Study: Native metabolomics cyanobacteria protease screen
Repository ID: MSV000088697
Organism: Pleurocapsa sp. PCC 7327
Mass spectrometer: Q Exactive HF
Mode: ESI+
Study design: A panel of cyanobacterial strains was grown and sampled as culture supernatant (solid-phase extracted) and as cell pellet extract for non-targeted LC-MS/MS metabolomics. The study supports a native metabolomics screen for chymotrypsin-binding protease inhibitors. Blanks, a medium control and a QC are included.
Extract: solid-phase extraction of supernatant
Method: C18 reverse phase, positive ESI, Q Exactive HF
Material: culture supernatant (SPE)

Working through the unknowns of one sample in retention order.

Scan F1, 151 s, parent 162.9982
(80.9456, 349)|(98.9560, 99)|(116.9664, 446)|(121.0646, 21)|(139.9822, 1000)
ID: Reads as inorganic or metal-containing ion.

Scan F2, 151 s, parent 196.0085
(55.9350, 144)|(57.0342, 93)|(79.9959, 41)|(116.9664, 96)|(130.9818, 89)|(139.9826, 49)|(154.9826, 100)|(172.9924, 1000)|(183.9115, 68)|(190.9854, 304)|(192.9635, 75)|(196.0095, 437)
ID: Reads as inorganic or metal-containing ion.

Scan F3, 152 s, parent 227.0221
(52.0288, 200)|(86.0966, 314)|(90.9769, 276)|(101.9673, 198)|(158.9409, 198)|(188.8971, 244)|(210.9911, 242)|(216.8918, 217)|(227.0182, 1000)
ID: Reads as inorganic or metal-containing ion.

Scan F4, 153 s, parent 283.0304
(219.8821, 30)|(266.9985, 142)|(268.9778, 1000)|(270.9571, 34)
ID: Reads as inorganic or metal-containing ion.

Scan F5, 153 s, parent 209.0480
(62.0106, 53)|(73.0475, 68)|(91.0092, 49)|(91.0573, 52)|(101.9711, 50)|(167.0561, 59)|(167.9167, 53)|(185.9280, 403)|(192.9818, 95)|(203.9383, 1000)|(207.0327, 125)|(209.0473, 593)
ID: Reads as inorganic or metal-containing ion. A better scan would help confirm this.

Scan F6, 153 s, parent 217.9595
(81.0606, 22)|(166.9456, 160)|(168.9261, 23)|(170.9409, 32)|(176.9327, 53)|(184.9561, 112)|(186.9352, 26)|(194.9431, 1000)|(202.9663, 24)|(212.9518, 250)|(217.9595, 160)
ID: Reads as inorganic or metal-containing ion.

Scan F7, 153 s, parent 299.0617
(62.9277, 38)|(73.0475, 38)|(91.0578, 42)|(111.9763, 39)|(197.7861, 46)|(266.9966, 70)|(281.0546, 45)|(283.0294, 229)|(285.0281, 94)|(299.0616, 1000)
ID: Reads as metal adduct ion.

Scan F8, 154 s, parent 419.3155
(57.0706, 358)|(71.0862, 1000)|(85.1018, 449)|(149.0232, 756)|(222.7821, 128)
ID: Tentative formulas, best first: C26H43O4+ (73% of fragment height). Top candidate: [M+H]+ of C26H42O4. If C26H43O4+: main product ions: 149.0232 C8H5O3+, 85.1018 C6H13+, 71.0862 C5H11+, 57.0706 C4H9+.

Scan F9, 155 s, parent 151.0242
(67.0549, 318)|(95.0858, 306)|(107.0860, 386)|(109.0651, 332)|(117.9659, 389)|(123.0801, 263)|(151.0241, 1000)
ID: Ion formula probably C4H7O6+. May be an in-source fragment.

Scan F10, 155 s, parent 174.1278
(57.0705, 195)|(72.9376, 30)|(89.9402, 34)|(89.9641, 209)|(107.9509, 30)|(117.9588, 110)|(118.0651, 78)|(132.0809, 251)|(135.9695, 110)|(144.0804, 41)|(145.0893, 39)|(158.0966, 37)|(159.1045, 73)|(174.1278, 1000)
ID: [M+H]+ of C12H15N; best candidate, uncertain: 2,2,4-Trimethyl-1,2-dihydroquinoline, CC1=CC(C)(C)Nc2ccccc21.
Possible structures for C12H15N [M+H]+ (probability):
2,2,4-Trimethyl-1,2-dihydroquinoline, CC1=CC(C)(C)Nc2ccccc21 (0.64)
3-tert-butyl-1H-indole, CC(C)(C)c1c[nH]c2ccccc12 (0.06)
2-tert-butyl-3H-indole, CC(C)(C)C1=Nc2ccccc2C1 (0.04)
none of these (0.26)
Assigned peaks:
174.1278 precursor
159.1045 C11H13N+•
158.0966 C11H12N+ (CH4 lost)
145.0893 C10H11N+•
144.0804 C10H10N+ (C2H6 lost)
132.0809 C9H10N+ (C3H6 lost)
118.0651 C8H8N+ (C4H8 lost)
57.0705 C4H9+ (C8H7N lost)

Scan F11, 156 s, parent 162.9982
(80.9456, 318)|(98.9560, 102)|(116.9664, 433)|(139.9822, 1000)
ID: Reads as inorganic or metal-containing ion.

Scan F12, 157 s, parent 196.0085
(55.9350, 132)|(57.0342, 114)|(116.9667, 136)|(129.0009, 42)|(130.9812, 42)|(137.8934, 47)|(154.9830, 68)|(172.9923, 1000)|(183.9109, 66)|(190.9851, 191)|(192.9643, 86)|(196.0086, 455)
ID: Reads as inorganic or metal-containing ion.

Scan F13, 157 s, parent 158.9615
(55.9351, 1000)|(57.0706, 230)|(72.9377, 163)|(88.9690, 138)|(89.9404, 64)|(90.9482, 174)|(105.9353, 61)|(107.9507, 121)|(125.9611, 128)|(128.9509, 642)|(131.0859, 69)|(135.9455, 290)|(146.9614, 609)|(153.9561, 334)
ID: Reads as inorganic or metal-containing ion.

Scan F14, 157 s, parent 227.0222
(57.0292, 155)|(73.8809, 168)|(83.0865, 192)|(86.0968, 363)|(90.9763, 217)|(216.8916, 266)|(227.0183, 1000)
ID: Reads as inorganic or metal-containing ion. A better scan would help confirm this.

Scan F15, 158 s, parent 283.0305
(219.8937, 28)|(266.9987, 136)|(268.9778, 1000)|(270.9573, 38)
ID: Reads as inorganic or metal-containing ion.

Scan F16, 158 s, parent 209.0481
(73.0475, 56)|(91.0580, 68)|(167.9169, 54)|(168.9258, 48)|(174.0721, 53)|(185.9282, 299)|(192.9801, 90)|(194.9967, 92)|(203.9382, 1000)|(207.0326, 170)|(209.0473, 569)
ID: Reads as inorganic or metal-containing ion. A better scan would help confirm this.

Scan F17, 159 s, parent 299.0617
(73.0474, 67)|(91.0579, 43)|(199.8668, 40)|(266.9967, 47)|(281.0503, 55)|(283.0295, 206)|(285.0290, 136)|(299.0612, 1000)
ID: Reads as metal adduct ion.

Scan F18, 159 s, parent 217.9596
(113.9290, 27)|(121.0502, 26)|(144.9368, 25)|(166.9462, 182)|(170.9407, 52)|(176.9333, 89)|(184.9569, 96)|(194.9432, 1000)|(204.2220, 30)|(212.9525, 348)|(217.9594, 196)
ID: Reads as inorganic or metal-containing ion.

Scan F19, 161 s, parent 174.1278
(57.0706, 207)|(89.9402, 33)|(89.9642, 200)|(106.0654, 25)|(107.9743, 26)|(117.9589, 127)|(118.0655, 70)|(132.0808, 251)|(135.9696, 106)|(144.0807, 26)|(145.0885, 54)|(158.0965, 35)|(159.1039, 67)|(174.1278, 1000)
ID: [M+H]+ of C12H15N; best candidate, uncertain: 2,2,4-Trimethyl-1,2-dihydroquinoline, CC1=CC(C)(C)Nc2ccccc21.
Possible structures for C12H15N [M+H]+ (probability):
2,2,4-Trimethyl-1,2-dihydroquinoline, CC1=CC(C)(C)Nc2ccccc21 (0.65)
3-tert-butyl-1H-indole, CC(C)(C)c1c[nH]c2ccccc12 (0.06)
2-tert-butyl-3H-indole, CC(C)(C)C1=Nc2ccccc2C1 (0.04)
none of these (0.25)
Assigned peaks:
174.1278 precursor
159.1039 C11H13N+•
158.0965 C11H12N+ (CH4 lost)
145.0885 C10H11N+•
144.0807 C10H10N+ (C2H6 lost)
132.0808 C9H10N+ (C3H6 lost)
118.0655 C8H8N+ (C4H8 lost)
106.0654 C7H8N+ (C5H8 lost)
57.0706 C4H9+ (C8H7N lost)

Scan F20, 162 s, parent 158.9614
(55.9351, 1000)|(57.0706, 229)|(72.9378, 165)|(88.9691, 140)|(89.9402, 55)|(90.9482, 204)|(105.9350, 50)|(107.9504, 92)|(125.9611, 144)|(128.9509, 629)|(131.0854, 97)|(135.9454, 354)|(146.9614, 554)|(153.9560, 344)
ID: Reads as inorganic or metal-containing ion.

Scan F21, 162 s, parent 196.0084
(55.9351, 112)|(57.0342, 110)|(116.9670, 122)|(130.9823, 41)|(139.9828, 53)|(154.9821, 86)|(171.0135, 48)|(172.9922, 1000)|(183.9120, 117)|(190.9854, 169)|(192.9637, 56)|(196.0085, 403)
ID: Reads as inorganic or metal-containing ion.

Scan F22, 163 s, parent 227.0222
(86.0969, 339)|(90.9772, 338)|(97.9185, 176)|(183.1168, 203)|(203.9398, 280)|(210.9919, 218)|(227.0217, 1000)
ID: Reads as inorganic or metal-containing ion. A better scan would help confirm this.

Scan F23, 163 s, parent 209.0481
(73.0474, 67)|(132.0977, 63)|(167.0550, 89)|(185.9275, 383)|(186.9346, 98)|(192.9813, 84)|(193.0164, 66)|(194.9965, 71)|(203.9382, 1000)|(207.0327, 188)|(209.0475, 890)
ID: Reads as inorganic or metal-containing ion.

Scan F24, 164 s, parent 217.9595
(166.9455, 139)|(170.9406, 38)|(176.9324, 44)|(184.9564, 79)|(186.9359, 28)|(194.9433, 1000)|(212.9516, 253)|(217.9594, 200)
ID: Reads as inorganic or metal-containing ion.

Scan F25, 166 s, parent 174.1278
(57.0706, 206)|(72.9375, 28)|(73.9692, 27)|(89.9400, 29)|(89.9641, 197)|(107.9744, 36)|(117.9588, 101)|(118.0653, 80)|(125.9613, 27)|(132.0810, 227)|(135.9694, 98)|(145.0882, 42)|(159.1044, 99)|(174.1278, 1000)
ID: [M+H]+ of C12H15N; best candidate, uncertain: 2,2,4-Trimethyl-1,2-dihydroquinoline, CC1=CC(C)(C)Nc2ccccc21.
Possible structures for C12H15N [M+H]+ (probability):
2,2,4-Trimethyl-1,2-dihydroquinoline, CC1=CC(C)(C)Nc2ccccc21 (0.65)
3-tert-butyl-1H-indole, CC(C)(C)c1c[nH]c2ccccc12 (0.06)
2-tert-butyl-3H-indole, CC(C)(C)C1=Nc2ccccc2C1 (0.04)
none of these (0.25)
Assigned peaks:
174.1278 precursor
159.1044 C11H13N+•
145.0882 C10H11N+•
132.0810 C9H10N+ (C3H6 lost)
118.0653 C8H8N+ (C4H8 lost)
57.0706 C4H9+ (C8H7N lost)

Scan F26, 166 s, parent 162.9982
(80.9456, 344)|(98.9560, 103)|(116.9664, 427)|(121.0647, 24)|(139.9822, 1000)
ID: Reads as inorganic or metal-containing ion.

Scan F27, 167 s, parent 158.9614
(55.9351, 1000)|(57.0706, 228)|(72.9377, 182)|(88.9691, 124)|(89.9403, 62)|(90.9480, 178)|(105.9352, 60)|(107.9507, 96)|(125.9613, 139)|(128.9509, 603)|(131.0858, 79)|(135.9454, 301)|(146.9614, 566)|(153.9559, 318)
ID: Reads as inorganic or metal-containing ion.

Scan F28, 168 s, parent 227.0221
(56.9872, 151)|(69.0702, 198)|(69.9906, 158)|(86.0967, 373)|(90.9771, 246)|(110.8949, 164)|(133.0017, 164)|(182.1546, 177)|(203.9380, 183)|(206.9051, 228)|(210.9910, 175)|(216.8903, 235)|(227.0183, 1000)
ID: Reads as inorganic or metal-containing ion. A better scan would help confirm this.

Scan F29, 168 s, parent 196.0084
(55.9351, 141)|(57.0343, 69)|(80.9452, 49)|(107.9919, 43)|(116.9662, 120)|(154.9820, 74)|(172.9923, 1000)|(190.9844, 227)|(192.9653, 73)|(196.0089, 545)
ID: Reads as inorganic or metal-containing ion.
